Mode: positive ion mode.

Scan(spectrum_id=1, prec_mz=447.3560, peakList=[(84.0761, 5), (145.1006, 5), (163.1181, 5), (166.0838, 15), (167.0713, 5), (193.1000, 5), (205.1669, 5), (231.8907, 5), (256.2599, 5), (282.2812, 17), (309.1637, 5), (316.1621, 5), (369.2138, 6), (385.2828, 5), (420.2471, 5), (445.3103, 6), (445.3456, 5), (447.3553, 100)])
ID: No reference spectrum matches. No formula scored well. Small ions: 145.1006 C11H13+. Elutes at 8.7 min.

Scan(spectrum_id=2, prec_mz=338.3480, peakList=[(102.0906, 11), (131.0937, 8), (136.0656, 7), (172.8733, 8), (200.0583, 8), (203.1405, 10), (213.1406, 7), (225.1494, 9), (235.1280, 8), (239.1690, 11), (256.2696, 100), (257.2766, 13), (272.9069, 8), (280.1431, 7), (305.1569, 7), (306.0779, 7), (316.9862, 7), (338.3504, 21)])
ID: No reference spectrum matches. No formula scored well. Elutes at 9.1 min.

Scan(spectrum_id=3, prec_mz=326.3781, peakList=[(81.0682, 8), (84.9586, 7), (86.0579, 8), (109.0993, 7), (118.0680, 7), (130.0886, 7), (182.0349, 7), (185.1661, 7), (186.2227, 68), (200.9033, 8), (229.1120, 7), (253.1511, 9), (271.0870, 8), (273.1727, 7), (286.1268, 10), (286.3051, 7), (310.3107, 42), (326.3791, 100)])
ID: Tentative composition C22H48N+. Elutes at 7.3 min.

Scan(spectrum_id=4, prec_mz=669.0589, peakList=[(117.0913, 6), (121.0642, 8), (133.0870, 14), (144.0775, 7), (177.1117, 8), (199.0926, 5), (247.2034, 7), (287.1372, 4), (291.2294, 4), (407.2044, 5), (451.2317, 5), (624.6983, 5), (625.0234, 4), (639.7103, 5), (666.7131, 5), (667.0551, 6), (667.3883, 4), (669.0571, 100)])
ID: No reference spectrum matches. No formula scored well. Small ions: 117.0913 C6H13O2+. Elutes at 6.9 min.

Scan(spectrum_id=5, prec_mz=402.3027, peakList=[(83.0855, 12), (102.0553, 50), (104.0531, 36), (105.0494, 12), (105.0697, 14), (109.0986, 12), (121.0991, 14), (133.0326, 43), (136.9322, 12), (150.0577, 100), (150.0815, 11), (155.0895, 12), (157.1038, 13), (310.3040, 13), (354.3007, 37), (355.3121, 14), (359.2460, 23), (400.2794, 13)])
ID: Likely formula C22H43NO3S ([M+H]+, ion C22H44NO3S+). Class: Carboxylic acids and derivatives. Elutes at 8.3 min.
Chance of each structure for C22H43NO3S [M+H]+: Met-C17:0, CCCCCCCCCCCCCCCCC(=O)NC(CCSC)C(=O)O (in silico) (0.08); not listed (0.92)
Peak formulas, by exact mass: m/z 83.0855 C6H11+; m/z 102.0553 C4H8NO2+; m/z 104.0531 C4H10NS+; m/z 105.0697 C8H9+; m/z 150.0577 C5H12NO2S+; m/z 155.0895 C9H15S+; m/z 157.1038 C9H17S+; m/z 354.3007 C21H40NO3+ loss of CH4S

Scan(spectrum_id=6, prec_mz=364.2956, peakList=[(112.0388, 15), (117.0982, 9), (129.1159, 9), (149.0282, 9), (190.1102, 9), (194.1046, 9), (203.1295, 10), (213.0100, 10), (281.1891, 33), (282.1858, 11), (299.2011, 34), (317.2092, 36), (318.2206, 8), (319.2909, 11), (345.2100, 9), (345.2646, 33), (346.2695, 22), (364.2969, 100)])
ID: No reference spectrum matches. No formula scored well. Small ions: 112.0388 C5H6NO2+. Elutes at 8.0 min.

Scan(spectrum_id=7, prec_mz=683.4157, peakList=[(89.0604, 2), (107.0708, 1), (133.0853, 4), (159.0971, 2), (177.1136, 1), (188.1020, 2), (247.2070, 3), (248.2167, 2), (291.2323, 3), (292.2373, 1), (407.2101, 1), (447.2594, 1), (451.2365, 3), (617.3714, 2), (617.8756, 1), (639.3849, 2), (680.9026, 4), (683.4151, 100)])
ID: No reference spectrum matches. No formula scored well. Small ions: 107.0708 C4H11O3+, 89.0604 C4H9O2+. Often a marker: 89.0604 (polyethylene glycol unit); isomers are possible. Elutes at 7.0 min.

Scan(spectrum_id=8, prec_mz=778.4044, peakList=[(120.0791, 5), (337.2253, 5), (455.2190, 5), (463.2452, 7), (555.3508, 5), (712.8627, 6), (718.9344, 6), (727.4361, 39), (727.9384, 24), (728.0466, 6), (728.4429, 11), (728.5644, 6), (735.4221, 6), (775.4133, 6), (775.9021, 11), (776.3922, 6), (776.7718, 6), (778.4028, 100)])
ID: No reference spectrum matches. No formula scored well. Elutes at 6.9 min.

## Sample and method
Listed for the study as a whole: Staphylococcus aureus, Staphylococcus haemolyticus, Acinetobacter pittii, Pantoea conspicua
MS platform: maXis
Run details: method: C18 reversed phase, positive mode, maXis Impact; extract: 50% methanol; material: bacterial isolate extract
Study: Metabolome vs Metagenome Project
Tags: Bacteria, ISS
